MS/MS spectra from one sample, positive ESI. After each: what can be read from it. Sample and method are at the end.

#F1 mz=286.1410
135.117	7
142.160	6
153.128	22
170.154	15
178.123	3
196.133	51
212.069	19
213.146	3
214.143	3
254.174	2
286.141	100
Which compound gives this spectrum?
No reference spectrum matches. No formula scored well. Small ions: 153.128 C10H17O+, 142.160 C9H20N+, 135.117 C10H15+. RT = 3.7 min

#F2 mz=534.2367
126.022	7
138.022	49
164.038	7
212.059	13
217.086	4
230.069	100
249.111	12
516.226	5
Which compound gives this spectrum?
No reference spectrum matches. Ranked ion formulas (unconfirmed): C24H40NO10S+ (score 0.69, explains 94%). If C24H40NO10S+: assigned ions: 516.226 C24H38NO9S+, 249.111 C14H17O4+, 230.069 C6H16NO6S+, 217.086 C13H13O3+, 212.059 C6H14NO5S+, 164.038 C5H10NO3S+, 138.022 C3H8NO3S+, 126.022 C2H8NO3S+. RT = 3.5 min

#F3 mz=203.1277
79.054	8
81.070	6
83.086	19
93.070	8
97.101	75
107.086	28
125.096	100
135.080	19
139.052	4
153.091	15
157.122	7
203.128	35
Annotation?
Tentatively COC(=O)CCCCCCCC(=O)O (C10H18O4, [M+H]+). RT = 3.6 min.
Peaks:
  79.054 = C6H7+ loss of C4H12O4
  81.070 = C6H9+ loss of C4H10O4
  83.086 = C6H11+ loss of C4H8O4
  93.070 = C7H9+ loss of C3H10O4
  97.101 = C7H13+ loss of C3H6O4
  107.086 = C8H11+ loss of C2H8O4
  125.096 = C8H13O+ loss of C2H6O3
  135.080 = C9H11O+ loss of CH8O3
  153.091 = C9H13O2+ loss of CH6O2
  157.122 = C9H17O2+ loss of CH2O2
  203.128 = C10H19O4+ precursor
Possible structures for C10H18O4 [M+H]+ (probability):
  0.65 COC(=O)CCCCCCCC(=O)O
  0.09 Sebacic acid, O=C(O)CCCCCCCCC(=O)O
  0.26 other

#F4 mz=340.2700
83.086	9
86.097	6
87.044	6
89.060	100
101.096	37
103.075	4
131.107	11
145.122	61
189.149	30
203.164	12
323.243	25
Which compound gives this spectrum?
Tentatively 2-[2-[4-[2-(2-butoxyethoxy)ethoxy]butoxy]ethoxy]ethanol, CCCCOCCOCCOCCCCOCCOCCO or a related isomer (C16H34O6, [M+NH4]+). Likely class: Organooxygen compounds. RT = 3.6 min.
Peaks:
  83.086 = C6H11+
  87.044 = C4H7O2+
  89.060 = C4H9O2+
  101.096 = C6H13O+
  103.075 = C5H11O2+
  131.107 = C7H15O2+
  145.122 = C8H17O2+ loss of C8H21NO4
  323.243 = C16H35O6+ loss of NH3

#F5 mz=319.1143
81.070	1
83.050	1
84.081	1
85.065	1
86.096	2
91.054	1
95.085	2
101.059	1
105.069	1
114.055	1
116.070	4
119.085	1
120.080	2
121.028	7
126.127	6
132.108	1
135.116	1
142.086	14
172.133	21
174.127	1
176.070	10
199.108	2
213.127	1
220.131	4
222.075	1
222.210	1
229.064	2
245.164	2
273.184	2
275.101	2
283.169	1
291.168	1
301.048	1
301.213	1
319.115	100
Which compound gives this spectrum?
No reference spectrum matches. Ranked ion formulas (unconfirmed): C12H19N2O8+ (score 0.27, explains 71%); C13H23N2O3S2+ (score 0.10, explains 75%). Small ions: 142.086 C7H12NO2+, 135.116 C10H15+, 126.127 C8H16N+, 120.080 C8H10N+, 114.055 C5H8NO2+, 95.085 C7H11+, 86.096 C5H12N+, 84.081 C5H10N+, 81.070 C6H9+. RT = 3.7 min

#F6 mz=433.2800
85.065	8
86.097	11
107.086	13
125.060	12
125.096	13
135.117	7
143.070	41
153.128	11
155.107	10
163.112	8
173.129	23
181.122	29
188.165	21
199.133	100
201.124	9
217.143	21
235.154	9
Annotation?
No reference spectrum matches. No formula scored well. Small ions: 173.129 C8H17N2O2+, 163.112 C11H15O+, 155.107 C9H15O2+, 153.128 C10H17O+, 143.070 C7H11O3+, 135.117 C10H15+, 125.096 C8H13O+, 125.060 C7H9O2+, 107.086 C8H11+, 86.097 C5H12N+, 85.065 C5H9O+. RT = 3.5 min

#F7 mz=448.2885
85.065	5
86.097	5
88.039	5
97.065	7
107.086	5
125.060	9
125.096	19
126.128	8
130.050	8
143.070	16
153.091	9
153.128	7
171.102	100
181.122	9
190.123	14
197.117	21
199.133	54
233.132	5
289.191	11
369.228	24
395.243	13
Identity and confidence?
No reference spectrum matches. Ranked ion formulas (unconfirmed): C22H42NO8+ (score 0.17, explains 96%). Small ions: 171.102 C9H15O3+, 153.128 C10H17O+, 143.070 C7H11O3+, 130.050 C5H8NO3+, 126.128 C8H16N+, 125.096 C8H13O+, 125.060 C7H9O2+, 97.065 C6H9O+, 86.097 C5H12N+. RT = 3.7 min

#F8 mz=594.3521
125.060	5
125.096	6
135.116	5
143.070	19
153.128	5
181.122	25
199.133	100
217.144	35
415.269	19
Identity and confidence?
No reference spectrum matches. Ranked ion formulas (unconfirmed): C30H54NNaO7P+ (score 0.08, explains 98%). Small ions: 143.070 C7H11O3+, 125.096 C8H13O+. RT = 3.7 min

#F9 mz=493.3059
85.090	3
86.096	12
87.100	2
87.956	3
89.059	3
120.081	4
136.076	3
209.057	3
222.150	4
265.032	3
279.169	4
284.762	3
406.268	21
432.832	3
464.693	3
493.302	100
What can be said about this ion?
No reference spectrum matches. No formula scored well. Small ions: 136.076 C8H10NO+, 120.081 C8H10N+, 89.059 C4H9O2+, 86.096 C5H12N+. Commonly read as 120.081 (phenylalanine immonium), 89.059 (polyethylene glycol unit), 86.096 (leucine or isoleucine immonium), though other structures fit. RT = 3.6 min

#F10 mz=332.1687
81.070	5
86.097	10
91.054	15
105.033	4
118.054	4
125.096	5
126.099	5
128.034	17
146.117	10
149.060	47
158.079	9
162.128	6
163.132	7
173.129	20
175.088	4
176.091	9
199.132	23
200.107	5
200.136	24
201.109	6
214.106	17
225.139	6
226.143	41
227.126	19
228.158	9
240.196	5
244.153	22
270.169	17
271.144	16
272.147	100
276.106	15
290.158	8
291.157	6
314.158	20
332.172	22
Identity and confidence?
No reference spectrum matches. Ranked ion formulas (unconfirmed): C13H27NNaO7+ (score 0.12, explains 72%). Losses from the precursor: H2O to 314.158, C4H8 to 276.106, C2H4O2 to 272.147. Small ions: 173.129 C8H17N2O2+, 162.128 C11H16N+, 128.034 C5H6NO3+, 91.054 C7H7+, 86.097 C5H12N+. Commonly read as 91.054 (benzyl or tropylium), though other structures fit. RT = 3.7 min

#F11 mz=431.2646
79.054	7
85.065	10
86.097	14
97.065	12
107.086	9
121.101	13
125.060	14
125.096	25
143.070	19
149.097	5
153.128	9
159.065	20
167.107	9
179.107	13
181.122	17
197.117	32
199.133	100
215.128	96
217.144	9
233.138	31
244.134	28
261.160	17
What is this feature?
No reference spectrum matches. No formula scored well. Small ions: 159.065 C7H11O4+, 153.128 C10H17O+, 149.097 C10H13O+, 143.070 C7H11O3+, 125.096 C8H13O+, 125.060 C7H9O2+, 121.101 C9H13+, 107.086 C8H11+, 97.065 C6H9O+, 86.097 C5H12N+, 85.065 C5H9O+, 79.054 C6H7+. RT = 3.6 min

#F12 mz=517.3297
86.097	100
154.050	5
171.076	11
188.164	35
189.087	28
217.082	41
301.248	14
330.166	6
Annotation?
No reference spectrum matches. Ranked ion formulas (unconfirmed): C26H49N2O6S+ (score 0.18, explains 87%). Small ions: 171.076 C7H11N2O3+, 86.097 C5H12N+. Commonly read as 86.097 (leucine or isoleucine immonium), though other structures fit. RT = 3.7 min

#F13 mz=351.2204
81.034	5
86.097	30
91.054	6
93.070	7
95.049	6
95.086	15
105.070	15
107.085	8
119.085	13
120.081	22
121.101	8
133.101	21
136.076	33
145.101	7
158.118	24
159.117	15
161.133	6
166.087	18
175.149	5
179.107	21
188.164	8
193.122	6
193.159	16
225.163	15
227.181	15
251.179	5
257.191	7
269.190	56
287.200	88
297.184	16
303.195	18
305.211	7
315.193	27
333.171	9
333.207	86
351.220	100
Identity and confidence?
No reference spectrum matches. No formula scored well. Small ions: 161.133 C12H17+, 159.117 C12H15+, 145.101 C11H13+, 136.076 C8H10NO+, 133.101 C10H13+, 121.101 C9H13+, 120.081 C8H10N+, 119.085 C9H11+, 107.085 C8H11+, 105.070 C8H9+, 95.086 C7H11+, 95.049 C6H7O+, 93.070 C7H9+, 91.054 C7H7+, 86.097 C5H12N+, 81.034 C5H5O+. Commonly read as 136.076 (tyrosine immonium), 120.081 (phenylalanine immonium), 86.097 (leucine or isoleucine immonium), though other structures fit. RT = 3.5 min

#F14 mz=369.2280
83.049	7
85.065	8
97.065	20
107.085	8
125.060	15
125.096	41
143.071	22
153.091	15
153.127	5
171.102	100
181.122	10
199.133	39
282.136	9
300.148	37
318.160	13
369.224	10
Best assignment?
Tentative composition C20H33O6+. RT = 3.7 min.
Peaks:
  83.049 = C5H7O+
  85.065 = C5H9O+
  97.065 = C6H9O+
  107.085 = C8H11+
  125.060 = C7H9O2+
  125.096 = C8H13O+
  143.071 = C7H11O3+
  153.091 = C9H13O2+
  153.127 = C10H17O+
  171.102 = C9H15O3+ loss of C11H18O3
  181.122 = C11H17O2+ loss of C9H16O4
  199.133 = C11H19O3+ loss of C9H14O3
  369.224 = C20H33O6+ precursor

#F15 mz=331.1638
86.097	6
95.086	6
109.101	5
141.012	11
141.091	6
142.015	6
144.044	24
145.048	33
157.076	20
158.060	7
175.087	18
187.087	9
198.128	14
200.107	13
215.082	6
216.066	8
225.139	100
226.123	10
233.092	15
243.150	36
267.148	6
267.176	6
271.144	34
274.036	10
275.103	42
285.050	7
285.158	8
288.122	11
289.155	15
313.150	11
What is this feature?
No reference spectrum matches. Ranked ion formulas (unconfirmed): C18H23N2O4+ (score 0.43, explains 75%). Losses from the precursor: C2H4O2 to 271.144. Small ions: 157.076 C10H9N2+, 141.091 C8H13O2+, 109.101 C8H13+, 95.086 C7H11+, 86.097 C5H12N+. RT = 3.6 min

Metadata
Organism or sample type: Amycolatopsis
MS platform: Q-Exactive
Preparation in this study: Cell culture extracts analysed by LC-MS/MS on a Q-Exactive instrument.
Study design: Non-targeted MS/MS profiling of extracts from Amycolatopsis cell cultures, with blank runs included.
Sample: material: cell culture extract; method: Q-Exactive LC-MS/MS
Dataset: Amycolatopsis Extracts
